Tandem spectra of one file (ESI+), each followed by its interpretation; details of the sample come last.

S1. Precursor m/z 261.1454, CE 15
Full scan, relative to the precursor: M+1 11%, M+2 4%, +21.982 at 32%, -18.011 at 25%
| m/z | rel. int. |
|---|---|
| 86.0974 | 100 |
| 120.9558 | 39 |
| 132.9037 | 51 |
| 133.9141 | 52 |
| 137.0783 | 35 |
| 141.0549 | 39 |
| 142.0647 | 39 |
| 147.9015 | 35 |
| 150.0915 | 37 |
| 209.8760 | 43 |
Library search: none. Formula: undetermined. Retention 84 s.

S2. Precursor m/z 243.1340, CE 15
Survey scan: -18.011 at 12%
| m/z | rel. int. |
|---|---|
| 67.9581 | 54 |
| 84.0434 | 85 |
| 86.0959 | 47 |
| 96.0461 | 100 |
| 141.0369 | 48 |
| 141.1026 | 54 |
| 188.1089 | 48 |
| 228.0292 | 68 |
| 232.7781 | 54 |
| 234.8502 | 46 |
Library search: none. Formula: undetermined. Retention 95 s.

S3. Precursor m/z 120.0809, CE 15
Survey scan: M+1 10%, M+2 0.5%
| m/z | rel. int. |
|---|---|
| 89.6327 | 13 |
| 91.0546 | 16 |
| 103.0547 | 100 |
Ion formula probably C8H10N+. Retention 97 s.
Peak assignments: 91.0546 C7H7+ (loss of CH3N); 103.0547 C8H7+ (loss of NH3)

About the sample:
Mass spectrometer: Waters SYNAPT G2-S
